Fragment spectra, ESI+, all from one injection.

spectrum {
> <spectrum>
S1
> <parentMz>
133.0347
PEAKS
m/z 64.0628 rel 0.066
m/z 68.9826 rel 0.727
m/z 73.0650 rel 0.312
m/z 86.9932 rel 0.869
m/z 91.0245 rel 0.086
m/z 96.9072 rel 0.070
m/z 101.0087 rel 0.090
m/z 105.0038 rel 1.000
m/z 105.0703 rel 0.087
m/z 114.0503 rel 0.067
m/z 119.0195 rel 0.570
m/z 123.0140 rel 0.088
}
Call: Likely magnesium adduct ion: MgC3H9O4+. The spectrum may be mixed. Eluted at 9.9 min. Collision energy 35.

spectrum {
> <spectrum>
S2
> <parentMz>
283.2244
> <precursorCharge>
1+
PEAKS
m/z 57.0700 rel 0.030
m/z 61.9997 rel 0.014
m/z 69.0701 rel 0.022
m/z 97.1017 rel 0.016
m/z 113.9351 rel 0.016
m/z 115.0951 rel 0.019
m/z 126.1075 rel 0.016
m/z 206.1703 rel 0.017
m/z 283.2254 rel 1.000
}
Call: The ion is C15H32NaO3+. Another ion of the same compound would help confirm this. Eluted at 9.9 min. Collision energy 35.

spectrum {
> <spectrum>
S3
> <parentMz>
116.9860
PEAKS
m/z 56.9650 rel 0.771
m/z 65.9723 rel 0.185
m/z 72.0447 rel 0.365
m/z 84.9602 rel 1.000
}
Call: Likely inorganic or metal-containing ion. This scan alone may not settle the call. Eluted at 9.9 min. Collision energy 35.

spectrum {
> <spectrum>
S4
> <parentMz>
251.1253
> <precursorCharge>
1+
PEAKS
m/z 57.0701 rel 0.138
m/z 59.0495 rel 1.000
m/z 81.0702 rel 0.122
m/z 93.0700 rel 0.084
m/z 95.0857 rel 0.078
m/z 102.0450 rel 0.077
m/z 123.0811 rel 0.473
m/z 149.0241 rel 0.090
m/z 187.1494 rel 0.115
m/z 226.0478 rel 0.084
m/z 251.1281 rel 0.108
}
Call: Ion formula probably C12H20NaO4+. This spectrum alone may not be enough to confirm it. The spectrum may be mixed. Eluted at 9.8 min. Collision energy 35.
Assigned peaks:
  57.0701: C4H9+
  59.0495: C3H7O+
  81.0702: C6H9+
  93.0700: C7H9+
  95.0857: C7H11+
  123.0811: C8H11O+
  251.1281: C12H20NaO4+ precursor

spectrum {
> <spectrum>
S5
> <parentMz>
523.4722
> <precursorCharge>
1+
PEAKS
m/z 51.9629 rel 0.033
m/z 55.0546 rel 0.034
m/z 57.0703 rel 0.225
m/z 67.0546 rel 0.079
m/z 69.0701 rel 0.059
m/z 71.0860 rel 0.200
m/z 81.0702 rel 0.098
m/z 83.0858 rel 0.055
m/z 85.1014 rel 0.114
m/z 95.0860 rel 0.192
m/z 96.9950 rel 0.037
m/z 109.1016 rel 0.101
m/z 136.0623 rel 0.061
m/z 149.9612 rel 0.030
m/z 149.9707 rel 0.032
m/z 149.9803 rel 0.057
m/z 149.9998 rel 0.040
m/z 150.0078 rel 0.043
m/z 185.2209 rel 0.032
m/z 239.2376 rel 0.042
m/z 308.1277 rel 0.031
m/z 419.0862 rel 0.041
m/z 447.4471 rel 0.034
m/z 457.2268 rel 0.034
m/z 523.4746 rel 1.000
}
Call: Likely formula C33H64O5 ([M+H-H2O]+, ion C33H63O4+). Class: Glycerolipids. Eluted at 9.9 min. Collision energy 35.
Assigned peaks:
  55.0546: C4H7+
  57.0703: C4H9+
  67.0546: C5H7+
  69.0701: C5H9+
  71.0860: C5H11+
  81.0702: C6H9+
  83.0858: C6H11+
  85.1014: C6H13+
  95.0860: C7H11+
  109.1016: C8H13+
  239.2376: C16H31O+
  523.4746: C33H63O4+ precursor

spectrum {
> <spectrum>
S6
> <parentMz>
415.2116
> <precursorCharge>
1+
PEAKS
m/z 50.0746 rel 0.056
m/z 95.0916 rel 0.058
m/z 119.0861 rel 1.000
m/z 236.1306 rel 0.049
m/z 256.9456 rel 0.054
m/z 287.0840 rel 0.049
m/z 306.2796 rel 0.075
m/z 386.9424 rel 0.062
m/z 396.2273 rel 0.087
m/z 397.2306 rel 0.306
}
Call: Ion formula probably C24H31O6+. Eluted at 9.8 min. Collision energy 35.
Assigned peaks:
  119.0861: C9H11+
Chance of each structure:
  Schizandrin, COc1cc2c(c(OC)c1OC)-c1c(cc(OC)c(OC)c1OC)CC(C)(O)C(C)C2 as [M+H-H2O]+: 0.46
  Dimethyldibenzylidene sorbitol, Cc1ccc(C2OC3COC(c4ccc(C)c(C)c4)OC3C(C(O)CO)O2)cc1C as [M+H]+: 0.04
  something else: 0.50

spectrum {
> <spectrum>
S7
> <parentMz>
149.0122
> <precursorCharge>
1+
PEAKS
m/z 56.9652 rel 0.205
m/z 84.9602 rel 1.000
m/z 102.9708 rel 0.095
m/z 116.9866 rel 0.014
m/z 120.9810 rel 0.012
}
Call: Likely calcium adduct ion: CaC3H9O4+. Eluted at 9.9 min. Collision energy 35.

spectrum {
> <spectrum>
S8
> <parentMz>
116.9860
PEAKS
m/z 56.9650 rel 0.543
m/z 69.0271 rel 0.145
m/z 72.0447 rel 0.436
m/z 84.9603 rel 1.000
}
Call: Likely inorganic or metal-containing ion. This scan alone may not settle the call. Eluted at 9.8 min. Collision energy 35.

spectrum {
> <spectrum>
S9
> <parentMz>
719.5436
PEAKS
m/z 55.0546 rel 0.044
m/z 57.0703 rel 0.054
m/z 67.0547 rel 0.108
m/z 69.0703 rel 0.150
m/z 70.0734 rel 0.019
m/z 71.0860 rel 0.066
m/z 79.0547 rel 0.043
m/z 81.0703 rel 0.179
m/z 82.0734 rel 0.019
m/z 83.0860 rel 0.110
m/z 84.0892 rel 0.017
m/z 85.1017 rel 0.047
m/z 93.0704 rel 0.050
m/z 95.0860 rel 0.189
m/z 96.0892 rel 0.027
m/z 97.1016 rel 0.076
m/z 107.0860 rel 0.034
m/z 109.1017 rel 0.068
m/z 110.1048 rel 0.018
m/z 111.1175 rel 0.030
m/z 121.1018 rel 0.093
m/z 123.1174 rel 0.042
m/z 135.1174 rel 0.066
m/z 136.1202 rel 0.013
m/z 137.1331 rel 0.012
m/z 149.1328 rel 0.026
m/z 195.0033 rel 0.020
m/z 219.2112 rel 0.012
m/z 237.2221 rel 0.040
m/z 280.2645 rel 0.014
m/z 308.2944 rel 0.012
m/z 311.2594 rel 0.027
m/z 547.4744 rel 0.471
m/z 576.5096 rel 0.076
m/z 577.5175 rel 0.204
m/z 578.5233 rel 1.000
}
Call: Ion formula probably C39H77NO8P+. The selected precursor is its M+1 isotope peak. Eluted at 9.8 min. Collision energy 35.

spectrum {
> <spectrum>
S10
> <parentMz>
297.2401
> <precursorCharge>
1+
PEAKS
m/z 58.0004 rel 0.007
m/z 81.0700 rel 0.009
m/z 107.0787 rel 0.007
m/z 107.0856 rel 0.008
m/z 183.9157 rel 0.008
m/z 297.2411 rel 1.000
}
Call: The ion is C16H34NaO3+. Another ion of the same compound would help confirm this. Eluted at 9.9 min. Collision energy 35.

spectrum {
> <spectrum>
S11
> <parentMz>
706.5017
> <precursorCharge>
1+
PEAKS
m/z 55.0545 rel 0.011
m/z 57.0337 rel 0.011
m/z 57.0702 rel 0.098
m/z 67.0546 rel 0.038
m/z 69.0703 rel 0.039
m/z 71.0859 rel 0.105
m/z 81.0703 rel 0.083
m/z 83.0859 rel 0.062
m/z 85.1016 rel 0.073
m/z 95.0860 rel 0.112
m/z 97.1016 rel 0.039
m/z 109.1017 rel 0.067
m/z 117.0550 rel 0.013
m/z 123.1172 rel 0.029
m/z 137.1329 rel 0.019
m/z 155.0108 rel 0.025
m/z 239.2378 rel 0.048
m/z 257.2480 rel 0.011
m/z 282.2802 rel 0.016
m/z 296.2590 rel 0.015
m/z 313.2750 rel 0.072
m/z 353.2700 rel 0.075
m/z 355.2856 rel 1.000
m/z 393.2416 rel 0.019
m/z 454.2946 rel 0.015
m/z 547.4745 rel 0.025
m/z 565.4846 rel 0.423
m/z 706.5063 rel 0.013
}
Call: Ion formula probably C37H73NO9P+. Class: Glycerophospholipids. Eluted at 9.9 min. Collision energy 35.
Assigned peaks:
  57.0702: C4H9+
  71.0859: C5H11+
  81.0703: C6H9+
  83.0859: C6H11+
  85.1016: C6H13+
  95.0860: C7H11+
  109.1017: C8H13+
  239.2378: C16H31O+
  313.2750: C19H37O3+
  353.2700: C21H37O4+
  355.2856: C21H39O4+
  565.4846: C35H65O5+
  706.5063: C37H73NO9P+ precursor

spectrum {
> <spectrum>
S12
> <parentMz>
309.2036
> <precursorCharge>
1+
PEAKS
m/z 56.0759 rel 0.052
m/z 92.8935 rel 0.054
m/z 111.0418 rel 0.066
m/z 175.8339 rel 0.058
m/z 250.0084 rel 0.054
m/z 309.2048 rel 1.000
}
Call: Ion formula probably C16H30NaO4+. Eluted at 9.8 min. Collision energy 35.

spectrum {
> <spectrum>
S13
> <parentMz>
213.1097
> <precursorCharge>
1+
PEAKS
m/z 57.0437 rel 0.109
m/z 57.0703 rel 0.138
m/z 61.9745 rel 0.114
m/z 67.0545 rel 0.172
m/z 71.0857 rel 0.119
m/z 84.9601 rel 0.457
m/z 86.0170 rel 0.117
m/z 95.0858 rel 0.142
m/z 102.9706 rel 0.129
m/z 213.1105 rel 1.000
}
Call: The ion is C9H18NaO4+. Another ion of the same compound would help confirm this. Eluted at 9.8 min. Collision energy 35.

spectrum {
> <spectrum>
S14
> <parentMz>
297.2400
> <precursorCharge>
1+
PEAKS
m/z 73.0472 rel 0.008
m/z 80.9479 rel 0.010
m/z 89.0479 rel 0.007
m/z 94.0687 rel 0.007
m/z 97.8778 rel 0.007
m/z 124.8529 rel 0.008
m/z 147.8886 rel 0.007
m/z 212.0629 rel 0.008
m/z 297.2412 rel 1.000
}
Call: The ion is C16H34NaO3+. Another ion of the same compound would help confirm this. Eluted at 9.8 min. Collision energy 35.

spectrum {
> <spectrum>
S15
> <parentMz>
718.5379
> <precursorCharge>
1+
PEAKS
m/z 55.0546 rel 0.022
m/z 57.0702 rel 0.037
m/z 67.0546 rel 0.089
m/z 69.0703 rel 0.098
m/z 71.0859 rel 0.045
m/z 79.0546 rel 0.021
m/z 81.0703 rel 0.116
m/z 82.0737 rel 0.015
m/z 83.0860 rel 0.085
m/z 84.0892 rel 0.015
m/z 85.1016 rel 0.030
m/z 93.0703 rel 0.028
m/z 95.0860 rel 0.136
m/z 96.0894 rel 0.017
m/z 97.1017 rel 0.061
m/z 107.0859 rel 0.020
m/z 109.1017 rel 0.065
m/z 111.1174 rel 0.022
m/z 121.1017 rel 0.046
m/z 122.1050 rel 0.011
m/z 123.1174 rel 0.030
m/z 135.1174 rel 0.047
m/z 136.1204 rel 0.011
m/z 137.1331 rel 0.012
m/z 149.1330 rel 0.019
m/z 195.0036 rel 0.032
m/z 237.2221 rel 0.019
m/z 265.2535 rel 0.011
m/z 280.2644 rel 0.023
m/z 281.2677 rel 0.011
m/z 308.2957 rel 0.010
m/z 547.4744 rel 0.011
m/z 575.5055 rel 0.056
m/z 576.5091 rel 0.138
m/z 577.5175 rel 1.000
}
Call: The ion is C39H77NO8P+. The spectrum may be mixed. Eluted at 9.8 min. Collision energy 35.

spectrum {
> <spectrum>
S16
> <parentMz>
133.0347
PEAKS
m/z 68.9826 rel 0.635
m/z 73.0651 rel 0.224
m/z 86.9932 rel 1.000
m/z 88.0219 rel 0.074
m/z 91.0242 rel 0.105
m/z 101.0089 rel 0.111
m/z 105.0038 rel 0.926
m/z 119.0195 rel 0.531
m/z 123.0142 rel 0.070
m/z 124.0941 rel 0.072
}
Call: Likely magnesium adduct ion: MgC3H9O4+. The spectrum may be mixed. Eluted at 9.8 min. Collision energy 35.

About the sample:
Organism or sample type: Vibrio cholerae
Mass spectrometer: Thermo Fusion Orbitrap
Method: rp pos
Strain: N16961 background
Material: bacterial cells
Sample: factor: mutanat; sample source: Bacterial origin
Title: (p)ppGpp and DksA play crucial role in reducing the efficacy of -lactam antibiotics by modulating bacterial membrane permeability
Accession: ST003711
